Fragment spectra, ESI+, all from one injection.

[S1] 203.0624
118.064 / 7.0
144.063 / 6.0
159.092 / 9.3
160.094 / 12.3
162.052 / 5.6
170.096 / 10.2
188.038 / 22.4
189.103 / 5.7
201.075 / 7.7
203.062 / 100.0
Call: Composition C11H11N2S+; not identified further. This scan alone may not settle the call. tR 9.8 min.

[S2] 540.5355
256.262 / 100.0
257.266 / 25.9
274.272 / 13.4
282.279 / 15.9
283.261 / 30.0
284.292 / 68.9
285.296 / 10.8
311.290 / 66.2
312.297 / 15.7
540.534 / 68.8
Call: Ion formula probably C34H70NO3+. This scan alone may not settle the call. tR 9.8 min.

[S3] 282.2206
106.063 / 4.8
107.084 / 5.9 "C8H11+ (C12H17N lost)"
134.096 / 69.0 "C9H12N+ (C11H16 lost)"
135.101 / 9.4
150.126 / 3.6 "C10H16N+ (C10H12 lost)"
210.127 / 11.3 "C15H16N+ (C5H12 lost)"
211.135 / 9.6 "C15H17N+•"
212.133 / 3.6
240.271 / 4.4
282.220 / 100.0 "precursor"
Call: Ion C20H28N+, likely [M+H]+ of C20H27N; structure open. This scan alone may not settle the call. tR 9.8 min.
Structure candidates for C20H27N [M+H]+, most likely first: DBDPA, CC(C)(C)c1ccc(Nc2ccc(C(C)(C)C)cc2)cc1: 0.26; none of these: 0.74

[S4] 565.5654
281.296 / 20.4 "C18H37N2+"
282.278 / 100.0 "C18H36NO+"
283.286 / 13.3
299.304 / 10.8 "C18H39N2O+"
309.320 / 18.7
310.251 / 5.9
310.308 / 88.9 "C20H40NO+"
311.312 / 18.9
327.332 / 24.8
328.334 / 5.9
Call: [M+H]+ of C36H72N2O2; probably N-[2-(hexadecanoylamino)ethyl]octadecanamide, CCCCCCCCCCCCCCCCCC(=O)NCCNC(=O)CCCCCCCCCCCCCCC or a near isomer. tR 10.0 min.
Structure candidates for C36H72N2O2 [M+H]+, most likely first: N-[2-(hexadecanoylamino)ethyl]octadecanamide, CCCCCCCCCCCCCCCCCC(=O)NCCNC(=O)CCCCCCCCCCCCCCC: 0.72; none of these: 0.28

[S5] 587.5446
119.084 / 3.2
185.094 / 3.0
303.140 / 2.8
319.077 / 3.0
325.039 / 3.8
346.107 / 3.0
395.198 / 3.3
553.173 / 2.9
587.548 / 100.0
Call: Composition C36H72N2NaO2+; not identified further. This ion alone may not settle the call. tR 10.0 min.

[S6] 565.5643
281.294 / 17.1 "C18H37N2+"
282.279 / 100.0 "C18H36NO+"
283.284 / 23.1
299.307 / 15.0
309.323 / 20.0
310.310 / 98.0 "C20H40NO+"
311.312 / 25.0
327.333 / 21.9
565.566 / 5.6 "precursor"
Call: [M+H]+ of C36H72N2O2; probably N-[2-(hexadecanoylamino)ethyl]octadecanamide, CCCCCCCCCCCCCCCCCC(=O)NCCNC(=O)CCCCCCCCCCCCCCC or a near isomer. Likely class: Fatty Acyls. This scan alone may not settle the call. tR 10.0 min.
Structure candidates for C36H72N2O2 [M+H]+, most likely first: N-[2-(hexadecanoylamino)ethyl]octadecanamide, CCCCCCCCCCCCCCCCCC(=O)NCCNC(=O)CCCCCCCCCCCCCCC: 0.73; none of these: 0.27

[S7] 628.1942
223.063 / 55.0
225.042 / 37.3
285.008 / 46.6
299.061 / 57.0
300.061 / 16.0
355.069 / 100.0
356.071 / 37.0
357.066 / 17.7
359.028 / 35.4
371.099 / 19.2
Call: Reads as siloxane background ion. tR 10.1 min.

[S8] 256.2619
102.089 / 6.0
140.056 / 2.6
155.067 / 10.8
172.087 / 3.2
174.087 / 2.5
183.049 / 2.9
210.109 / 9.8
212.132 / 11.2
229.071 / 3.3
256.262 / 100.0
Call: Composition C16H34NO+; not identified further. This scan alone may not settle the call. tR 10.1 min.

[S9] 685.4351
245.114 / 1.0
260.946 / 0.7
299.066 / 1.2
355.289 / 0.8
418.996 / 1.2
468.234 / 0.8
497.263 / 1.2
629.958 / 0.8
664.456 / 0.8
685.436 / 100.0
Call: Ion formula probably C42H63NaO4P+. This ion alone may not settle the call. tR 10.1 min.

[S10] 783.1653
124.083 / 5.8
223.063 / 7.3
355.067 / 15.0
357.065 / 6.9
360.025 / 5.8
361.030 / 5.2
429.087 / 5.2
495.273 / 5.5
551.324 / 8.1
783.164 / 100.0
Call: Unknown. tR 10.2 min.

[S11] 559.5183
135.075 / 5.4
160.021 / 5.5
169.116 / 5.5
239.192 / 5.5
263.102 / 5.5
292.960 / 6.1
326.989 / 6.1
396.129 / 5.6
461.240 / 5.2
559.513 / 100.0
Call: Ion formula probably C34H68N2NaO2+. This ion alone may not settle the call. tR 10.2 min.

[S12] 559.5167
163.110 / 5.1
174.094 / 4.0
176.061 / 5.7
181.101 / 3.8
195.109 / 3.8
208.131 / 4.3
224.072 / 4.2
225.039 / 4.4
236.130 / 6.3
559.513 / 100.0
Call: Composition C34H68N2NaO2+; not identified further. This ion alone may not settle the call. tR 10.3 min.

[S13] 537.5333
256.266 / 5.1
281.294 / 14.1 "C18H37N2+"
282.278 / 100.0 "C18H36NO+"
283.283 / 21.7
284.288 / 5.3
299.059 / 5.0
299.305 / 8.2 "C18H39N2O+"
311.290 / 4.8
Call: Tentatively N-[2-(hexadecanoylamino)ethyl]hexadecanamide, CCCCCCCCCCCCCCCC(=O)NCCNC(=O)CCCCCCCCCCCCCCC or a related isomer (C34H68N2O2, [M+H]+). This scan alone may not settle the call. tR 10.3 min.
Structure candidates for C34H68N2O2 [M+H]+, most likely first: N-[2-(hexadecanoylamino)ethyl]hexadecanamide, CCCCCCCCCCCCCCCC(=O)NCCNC(=O)CCCCCCCCCCCCCCC: 0.70; none of these: 0.30

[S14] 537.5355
281.295 / 14.0 "C18H37N2+"
282.278 / 100.0 "C18H36NO+"
283.281 / 11.9
299.305 / 14.9 "C18H39N2O+"
Call: Tentatively N-[2-(hexadecanoylamino)ethyl]hexadecanamide, CCCCCCCCCCCCCCCC(=O)NCCNC(=O)CCCCCCCCCCCCCCC or a related isomer (C34H68N2O2, [M+H]+). This scan alone may not settle the call. tR 10.4 min.
Structure candidates for C34H68N2O2 [M+H]+, most likely first: N-[2-(hexadecanoylamino)ethyl]hexadecanamide, CCCCCCCCCCCCCCCC(=O)NCCNC(=O)CCCCCCCCCCCCCCC: 0.70; none of these: 0.30

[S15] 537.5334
281.295 / 14.0 "C18H37N2+"
282.278 / 100.0 "C18H36NO+"
283.281 / 21.8
299.065 / 5.5
299.305 / 11.2 "C18H39N2O+"
300.305 / 4.7
Call: Tentatively N-[2-(hexadecanoylamino)ethyl]hexadecanamide, CCCCCCCCCCCCCCCC(=O)NCCNC(=O)CCCCCCCCCCCCCCC or a related isomer (C34H68N2O2, [M+H]+). Likely class: Fatty Acyls. tR 10.4 min.
Structure candidates for C34H68N2O2 [M+H]+, most likely first: N-[2-(hexadecanoylamino)ethyl]hexadecanamide, CCCCCCCCCCCCCCCC(=O)NCCNC(=O)CCCCCCCCCCCCCCC: 0.66; none of these: 0.34

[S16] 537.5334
281.294 / 16.8 "C18H37N2+"
282.278 / 100.0 "C18H36NO+"
283.280 / 27.0
299.305 / 17.5 "C18H39N2O+"
300.307 / 5.0
Call: Tentatively N-[2-(hexadecanoylamino)ethyl]hexadecanamide, CCCCCCCCCCCCCCCC(=O)NCCNC(=O)CCCCCCCCCCCCCCC or a related isomer (C34H68N2O2, [M+H]+). Likely class: Fatty Acyls. tR 10.5 min.
Structure candidates for C34H68N2O2 [M+H]+, most likely first: N-[2-(hexadecanoylamino)ethyl]hexadecanamide, CCCCCCCCCCCCCCCC(=O)NCCNC(=O)CCCCCCCCCCCCCCC: 0.68; none of these: 0.32

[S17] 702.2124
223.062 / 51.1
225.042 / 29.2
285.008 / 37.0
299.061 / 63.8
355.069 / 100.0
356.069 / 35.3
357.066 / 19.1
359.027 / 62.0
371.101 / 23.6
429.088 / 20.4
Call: Reads as siloxane background ion. tR 10.6 min.

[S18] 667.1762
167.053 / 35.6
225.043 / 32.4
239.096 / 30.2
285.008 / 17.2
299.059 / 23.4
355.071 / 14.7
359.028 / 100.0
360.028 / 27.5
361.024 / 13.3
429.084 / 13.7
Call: Reads as siloxane background ion. tR 10.6 min.

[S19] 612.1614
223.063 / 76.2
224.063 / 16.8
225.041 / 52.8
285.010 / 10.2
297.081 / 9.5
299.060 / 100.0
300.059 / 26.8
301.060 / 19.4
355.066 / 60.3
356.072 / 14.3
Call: Reads as siloxane background ion. tR 10.9 min.

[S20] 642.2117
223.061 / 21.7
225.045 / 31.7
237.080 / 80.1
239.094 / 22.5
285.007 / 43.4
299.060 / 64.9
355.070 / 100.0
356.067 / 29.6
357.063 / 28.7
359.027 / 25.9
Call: Reads as siloxane background ion. tR 10.9 min.

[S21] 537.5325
281.291 / 11.1
282.278 / 100.0 "C18H36NO+"
283.284 / 23.1
299.301 / 11.1
300.309 / 4.4
Call: Tentatively N-[2-(hexadecanoylamino)ethyl]hexadecanamide, CCCCCCCCCCCCCCCC(=O)NCCNC(=O)CCCCCCCCCCCCCCC or a related isomer (C34H68N2O2, [M+H]+). Likely class: Fatty Acyls. This scan alone may not settle the call. tR 11.0 min.
Structure candidates for C34H68N2O2 [M+H]+, most likely first: N-[2-(hexadecanoylamino)ethyl]hexadecanamide, CCCCCCCCCCCCCCCC(=O)NCCNC(=O)CCCCCCCCCCCCCCC: 0.66; none of these: 0.34

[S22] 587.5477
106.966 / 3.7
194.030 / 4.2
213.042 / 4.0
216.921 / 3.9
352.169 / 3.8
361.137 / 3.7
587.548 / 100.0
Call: Ion formula probably C36H72N2NaO2+. This ion alone may not settle the call. tR 11.0 min.

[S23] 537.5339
254.250 / 4.6
256.263 / 4.2 "C16H34NO+"
281.293 / 15.7 "C18H37N2+"
282.277 / 100.0 "C18H36NO+"
283.280 / 27.3
284.285 / 4.7
299.306 / 15.8 "C18H39N2O+"
Call: Tentatively N-[2-(hexadecanoylamino)ethyl]hexadecanamide, CCCCCCCCCCCCCCCC(=O)NCCNC(=O)CCCCCCCCCCCCCCC or a related isomer (C34H68N2O2, [M+H]+). This scan alone may not settle the call. tR 11.1 min.
Structure candidates for C34H68N2O2 [M+H]+, most likely first: N-[2-(hexadecanoylamino)ethyl]hexadecanamide, CCCCCCCCCCCCCCCC(=O)NCCNC(=O)CCCCCCCCCCCCCCC: 0.70; none of these: 0.30

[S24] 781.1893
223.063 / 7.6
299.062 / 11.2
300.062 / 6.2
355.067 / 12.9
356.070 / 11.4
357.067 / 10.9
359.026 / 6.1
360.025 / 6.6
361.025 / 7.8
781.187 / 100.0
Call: Reads as siloxane background ion. tR 11.1 min.

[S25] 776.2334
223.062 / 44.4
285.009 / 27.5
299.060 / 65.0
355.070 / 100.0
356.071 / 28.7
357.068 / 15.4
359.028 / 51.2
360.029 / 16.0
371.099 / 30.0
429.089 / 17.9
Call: Reads as siloxane background ion. tR 11.1 min.

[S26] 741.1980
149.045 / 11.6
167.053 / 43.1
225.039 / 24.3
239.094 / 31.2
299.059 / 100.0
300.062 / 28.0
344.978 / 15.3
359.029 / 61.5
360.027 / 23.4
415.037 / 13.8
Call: Reads as siloxane background ion. tR 11.1 min.

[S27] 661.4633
109.101 / 5.6 "C8H13+"
195.096 / 17.4
196.103 / 7.6
383.243 / 5.8 "C21H35O6+"
405.226 / 24.2 "C21H34NaO6+"
406.222 / 5.6
467.371 / 11.8
489.353 / 40.3
490.352 / 12.2
661.464 / 100.0 "precursor"
Call: Ion formula probably C37H66NaO8+. tR 11.4 min.

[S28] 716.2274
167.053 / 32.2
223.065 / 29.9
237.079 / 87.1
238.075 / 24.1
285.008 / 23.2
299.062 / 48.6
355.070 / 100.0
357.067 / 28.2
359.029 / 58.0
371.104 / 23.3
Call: Reads as siloxane background ion. tR 11.5 min.

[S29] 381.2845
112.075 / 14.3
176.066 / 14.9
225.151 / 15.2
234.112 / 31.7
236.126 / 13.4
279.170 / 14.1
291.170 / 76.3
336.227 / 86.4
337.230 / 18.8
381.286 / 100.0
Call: Ion C20H37N4O3+, likely [M+H]+ of C20H36N4O3; structure open. tR 11.5 min.

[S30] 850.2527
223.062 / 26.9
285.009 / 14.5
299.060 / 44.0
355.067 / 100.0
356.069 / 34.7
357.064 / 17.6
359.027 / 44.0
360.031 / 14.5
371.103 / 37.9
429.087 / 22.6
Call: Reads as siloxane background ion. tR 11.7 min.

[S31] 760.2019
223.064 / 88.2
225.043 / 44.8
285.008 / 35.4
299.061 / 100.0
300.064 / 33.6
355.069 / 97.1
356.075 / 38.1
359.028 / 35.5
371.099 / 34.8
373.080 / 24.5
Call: Reads as siloxane background ion. tR 12.1 min.

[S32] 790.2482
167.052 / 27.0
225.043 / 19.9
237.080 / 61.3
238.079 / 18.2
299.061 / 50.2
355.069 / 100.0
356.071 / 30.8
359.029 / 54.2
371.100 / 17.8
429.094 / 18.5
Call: Reads as siloxane background ion. tR 12.2 min.

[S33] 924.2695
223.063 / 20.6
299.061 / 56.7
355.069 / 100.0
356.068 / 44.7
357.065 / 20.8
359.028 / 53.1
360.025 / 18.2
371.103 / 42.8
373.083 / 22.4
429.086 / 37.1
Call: Reads as siloxane background ion. tR 12.4 min.

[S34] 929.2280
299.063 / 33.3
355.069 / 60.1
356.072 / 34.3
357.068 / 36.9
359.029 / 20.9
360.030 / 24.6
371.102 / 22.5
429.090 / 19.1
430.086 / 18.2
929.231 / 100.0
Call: Reads as siloxane background ion. tR 12.4 min.

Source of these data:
Instrument: maXis
Run details: run type: blank; method: C18 reversed phase, ESI positive, maXis Q-TOF
Study: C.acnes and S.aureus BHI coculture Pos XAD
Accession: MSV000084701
